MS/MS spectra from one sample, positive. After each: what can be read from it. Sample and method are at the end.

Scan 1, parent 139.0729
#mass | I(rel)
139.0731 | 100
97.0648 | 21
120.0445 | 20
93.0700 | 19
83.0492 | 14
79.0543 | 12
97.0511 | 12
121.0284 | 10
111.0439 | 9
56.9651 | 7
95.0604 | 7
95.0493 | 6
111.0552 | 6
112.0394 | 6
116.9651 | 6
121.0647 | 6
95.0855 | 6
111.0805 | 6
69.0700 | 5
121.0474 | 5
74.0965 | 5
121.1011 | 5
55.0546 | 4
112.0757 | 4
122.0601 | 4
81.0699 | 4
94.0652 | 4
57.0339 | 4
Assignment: Best ion formula, uncertain: C4H7N6+. This scan alone may not settle the call. Retention 27 s.

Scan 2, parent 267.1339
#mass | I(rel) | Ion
136.0619 | 100 | 
120.0809 | 69 | C8H10N+
189.1024 | 63 | C11H13N2O+
231.1130 | 55 | C13H15N2O2+
205.0810 | 34 | 
177.1024 | 24 | C10H13N2O+
249.1243 | 10 | C13H17N2O3+
148.0757 | 7 | C9H10NO+
267.1342 | 6 | C13H19N2O4+ precursor
219.1133 | 6 | C12H15N2O2+
95.0855 | 6 | C7H11+
147.0916 | 5 | C9H11N2+
245.0473 | 5 | 
232.1168 | 5 | 
190.0863 | 5 | C11H12NO2+
81.0699 | 4 | C6H9+
141.0546 | 4 | C7H9O3+
141.0660 | 4 | 
207.1134 | 4 | 
190.1058 | 4 | 
57.0702 | 4 | 
121.0844 | 3 | 
120.0443 | 3 | 
69.0700 | 3 | 
130.0653 | 3 | 
109.1014 | 3 | 
99.0442 | 3 | 
71.0857 | 3 | 
Assignment: Likely formula C13H18N2O4 ([M+H]+, ion C13H19N2O4+). Class: Benzene and substituted derivatives. Retention 30 s.
Candidates for C13H18N2O4 [M+H]+, with the chance of each: 18% CC(=O)Nc1ccc(C(O)C(CO)NC(C)=O)cc1 (in silico); 82% something else

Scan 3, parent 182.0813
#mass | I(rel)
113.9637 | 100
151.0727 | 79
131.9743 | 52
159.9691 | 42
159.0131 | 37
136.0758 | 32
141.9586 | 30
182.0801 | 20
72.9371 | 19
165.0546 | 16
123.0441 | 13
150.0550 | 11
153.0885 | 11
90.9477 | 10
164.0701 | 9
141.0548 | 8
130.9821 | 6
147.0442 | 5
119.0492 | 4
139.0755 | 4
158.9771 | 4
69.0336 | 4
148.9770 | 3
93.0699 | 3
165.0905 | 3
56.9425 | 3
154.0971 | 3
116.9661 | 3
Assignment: Likely formula C9H11NO3 ([M+H]+, ion C9H12NO3+). Some main peaks are unassigned, so the spectrum may be mixed. Retention 27 s.

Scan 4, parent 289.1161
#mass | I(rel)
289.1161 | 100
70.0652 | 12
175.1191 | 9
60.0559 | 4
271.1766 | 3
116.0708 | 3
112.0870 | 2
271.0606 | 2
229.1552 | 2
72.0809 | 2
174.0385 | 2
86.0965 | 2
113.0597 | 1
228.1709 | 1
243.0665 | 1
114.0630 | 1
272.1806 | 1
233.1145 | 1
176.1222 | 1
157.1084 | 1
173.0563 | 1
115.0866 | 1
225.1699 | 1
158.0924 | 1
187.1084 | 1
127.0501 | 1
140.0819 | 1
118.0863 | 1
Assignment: By mass alone: 158.0924 C6H12N3O2+, 157.1084 C6H13N4O+, 116.0708 C5H10NO2+, 115.0866 C5H11N2O+, 113.0597 C6H9O2+, 112.0870 C5H10N3+, 86.0965 C5H12N+, 72.0809 C4H10N+, 70.0652 C4H8N+. Commonly read as 70.0652 (proline immonium), though other structures fit. Retention 25 s.

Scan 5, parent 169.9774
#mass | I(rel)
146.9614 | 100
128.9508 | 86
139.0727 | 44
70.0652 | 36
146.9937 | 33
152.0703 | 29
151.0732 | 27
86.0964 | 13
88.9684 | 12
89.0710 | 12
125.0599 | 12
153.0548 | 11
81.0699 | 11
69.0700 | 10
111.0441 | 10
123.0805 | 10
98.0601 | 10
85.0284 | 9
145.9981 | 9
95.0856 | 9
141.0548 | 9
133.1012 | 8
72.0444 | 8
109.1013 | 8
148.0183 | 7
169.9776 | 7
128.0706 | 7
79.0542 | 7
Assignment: Probably not a sample metabolite as such: iron adduct ion, FeC4H6N2O2+. This scan alone may not settle the call. Retention 25 s.

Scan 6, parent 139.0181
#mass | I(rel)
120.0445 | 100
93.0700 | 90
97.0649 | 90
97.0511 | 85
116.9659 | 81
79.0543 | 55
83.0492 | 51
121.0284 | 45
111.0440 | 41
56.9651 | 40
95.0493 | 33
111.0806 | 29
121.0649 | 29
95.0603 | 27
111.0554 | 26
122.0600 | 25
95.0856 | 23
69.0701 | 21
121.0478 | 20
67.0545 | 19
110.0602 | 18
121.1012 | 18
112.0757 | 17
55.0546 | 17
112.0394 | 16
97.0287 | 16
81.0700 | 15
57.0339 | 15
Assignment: Unassigned. Retention 30 s.

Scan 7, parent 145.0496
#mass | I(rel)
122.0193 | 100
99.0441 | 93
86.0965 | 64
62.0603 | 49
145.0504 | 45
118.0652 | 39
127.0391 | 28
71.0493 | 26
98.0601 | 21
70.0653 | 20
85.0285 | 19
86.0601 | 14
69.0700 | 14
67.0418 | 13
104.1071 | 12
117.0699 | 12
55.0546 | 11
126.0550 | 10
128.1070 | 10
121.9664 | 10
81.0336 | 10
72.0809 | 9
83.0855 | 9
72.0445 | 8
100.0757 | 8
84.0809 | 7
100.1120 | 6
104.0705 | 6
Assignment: Neutral losses: H2O to 127.0391, CH2O2 to 99.0441, C2H4O2 to 85.0285, C2H2O3 to 71.0493. By mass alone: 127.0391 C6H7O3+, 99.0441 C5H7O2+, 85.0285 C4H5O2+, 81.0336 C5H5O+, 72.0445 C3H6NO+, 71.0493 C4H7O+, 69.0700 C5H9+, 55.0546 C4H7+. Retention 31 s.

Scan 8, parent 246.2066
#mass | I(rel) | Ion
246.2065 | 100 | C13H28NO3+ precursor
102.0914 | 27 | C5H12NO+
86.0965 | 25 | C5H12N+
146.1176 | 13 | C7H16NO2+
106.0864 | 7 | C4H12NO2+
73.0285 | 7 | C3H5O2+
62.0603 | 6 | C2H8NO+
151.0728 | 4 | 
123.1169 | 3 | C9H15+
72.0809 | 3 | C4H10N+
202.9638 | 2 | 
85.0648 | 2 | C5H9O+
81.0699 | 2 | C6H9+
229.1193 | 2 | 
183.1133 | 2 | 
183.0633 | 2 | 
129.0910 | 2 | C7H13O2+
228.1357 | 2 | 
95.0856 | 1 | C7H11+
69.0700 | 1 | C5H9+
133.1012 | 1 | C10H13+
222.9743 | 1 | 
103.0754 | 1 | C5H11O2+
118.0651 | 1 | 
147.1165 | 1 | C11H15+
121.1013 | 1 | 
85.0284 | 1 | C4H5O2+
57.0702 | 1 | C4H9+
Assignment: Best ion formula, uncertain: C13H28NO3+. Retention 26 s.
Candidates for C13H27NO3 [M+H]+, with the chance of each: 7% CC1(C)CC(O)CC(C)(C)N1CCOCCO (in silico); 4% CC(C)(O)CON1C(C)(C)CC(O)CC1(C)C; 89% something else

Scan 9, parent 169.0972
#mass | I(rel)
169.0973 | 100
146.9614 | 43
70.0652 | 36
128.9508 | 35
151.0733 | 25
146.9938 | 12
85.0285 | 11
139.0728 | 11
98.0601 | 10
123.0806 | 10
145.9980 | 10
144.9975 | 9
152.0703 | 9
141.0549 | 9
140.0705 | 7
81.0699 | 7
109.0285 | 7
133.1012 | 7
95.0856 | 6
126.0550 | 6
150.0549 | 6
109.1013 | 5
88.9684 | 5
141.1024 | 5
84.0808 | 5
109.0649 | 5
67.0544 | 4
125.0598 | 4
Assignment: Ion formula C8H13N2O2+; adduct and structure open. Retention 26 s.

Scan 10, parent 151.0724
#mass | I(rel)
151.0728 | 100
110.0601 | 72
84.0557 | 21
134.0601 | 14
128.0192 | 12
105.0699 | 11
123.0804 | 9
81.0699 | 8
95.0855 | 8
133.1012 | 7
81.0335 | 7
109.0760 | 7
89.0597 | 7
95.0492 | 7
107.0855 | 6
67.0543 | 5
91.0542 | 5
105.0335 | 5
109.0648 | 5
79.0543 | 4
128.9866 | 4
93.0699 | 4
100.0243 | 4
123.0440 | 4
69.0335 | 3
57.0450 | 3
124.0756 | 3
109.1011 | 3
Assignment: By mass alone: 110.0601 C6H8NO+, 109.0760 C6H9N2+, 109.0648 C7H9O+, 95.0855 C7H11+, 95.0492 C6H7O+, 89.0597 C4H9O2+, 84.0557 C3H6N3+, 81.0699 C6H9+, 81.0335 C5H5O+, 79.0543 C6H7+, 67.0543 C5H7+. Retention 25 s.

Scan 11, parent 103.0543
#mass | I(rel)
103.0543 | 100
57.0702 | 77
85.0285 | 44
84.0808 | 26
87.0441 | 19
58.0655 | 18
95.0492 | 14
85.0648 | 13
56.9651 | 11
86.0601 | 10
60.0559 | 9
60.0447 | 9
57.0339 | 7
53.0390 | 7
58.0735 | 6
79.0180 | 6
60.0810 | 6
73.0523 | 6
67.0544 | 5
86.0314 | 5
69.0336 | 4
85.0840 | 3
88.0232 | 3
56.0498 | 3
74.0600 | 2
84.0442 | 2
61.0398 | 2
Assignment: Unassigned. Retention 31 s.

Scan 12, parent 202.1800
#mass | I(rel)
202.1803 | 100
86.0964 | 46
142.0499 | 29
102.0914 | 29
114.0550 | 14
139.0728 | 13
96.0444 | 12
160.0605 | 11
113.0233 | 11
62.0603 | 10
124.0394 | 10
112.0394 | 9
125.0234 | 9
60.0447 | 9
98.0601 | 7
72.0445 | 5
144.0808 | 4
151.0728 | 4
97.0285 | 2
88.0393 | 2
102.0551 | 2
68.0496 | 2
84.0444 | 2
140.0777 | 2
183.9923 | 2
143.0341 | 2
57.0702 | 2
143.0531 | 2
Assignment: Best ion formula, uncertain: C11H24NO2+. Retention 27 s.

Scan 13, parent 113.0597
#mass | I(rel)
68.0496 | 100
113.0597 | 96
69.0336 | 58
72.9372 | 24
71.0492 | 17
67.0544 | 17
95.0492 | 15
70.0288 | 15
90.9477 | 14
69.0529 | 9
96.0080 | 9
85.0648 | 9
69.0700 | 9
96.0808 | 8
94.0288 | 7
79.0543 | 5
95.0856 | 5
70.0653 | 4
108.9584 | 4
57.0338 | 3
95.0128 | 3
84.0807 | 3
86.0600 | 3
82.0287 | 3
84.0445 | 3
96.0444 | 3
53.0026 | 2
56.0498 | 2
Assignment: Ion formula C6H9O2+; adduct and structure open. Retention 29 s.

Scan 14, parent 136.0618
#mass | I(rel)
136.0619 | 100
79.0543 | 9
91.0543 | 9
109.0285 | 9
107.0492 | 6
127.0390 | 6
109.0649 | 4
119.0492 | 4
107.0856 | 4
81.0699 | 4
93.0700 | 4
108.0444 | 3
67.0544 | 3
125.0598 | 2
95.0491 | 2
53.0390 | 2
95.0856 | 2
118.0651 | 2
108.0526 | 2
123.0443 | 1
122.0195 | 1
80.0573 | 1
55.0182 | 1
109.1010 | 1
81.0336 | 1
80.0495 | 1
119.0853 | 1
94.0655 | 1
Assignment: Best ion formula, uncertain: C5H6N5+. Retention 27 s.

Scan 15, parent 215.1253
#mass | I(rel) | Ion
139.0728 | 100 | 
215.1252 | 47 | C7H15N6O2+ precursor
151.0728 | 37 | 
116.1071 | 11 | 
116.0707 | 8 | 
153.0884 | 7 | 
172.0969 | 7 | 
76.0758 | 6 | C3H10NO+
183.0991 | 4 | C6H11N6O+
171.0990 | 4 | 
72.0809 | 4 | 
Assignment: Tentatively 2-N,4-N-bis(methoxymethyl)-1,3,5-triazine-2,4,6-triamine, COCNc1nc(N)nc(NCOC)n1 (C7H14N6O2, [M+H]+). Class: Triazines. Retention 32 s.
Candidates for C7H14N6O2 [M+H]+, with the chance of each: 67% 2-N,4-N-bis(methoxymethyl)-1,3,5-triazine-2,4,6-triamine, COCNc1nc(N)nc(NCOC)n1; 10% 2-N,2-N-bis(methoxymethyl)-1,3,5-triazine-2,4,6-triamine, COCN(COC)c1nc(N)nc(N)n1; 23% something else

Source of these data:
Sample origin: Alternaria
MS platform: Q Exactive
Material: fungal culture extract
Time: 3 weeks
Method: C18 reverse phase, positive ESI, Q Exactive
Extract: ethyl acetate
Project: Chemical and Genetic Fungal Diversity
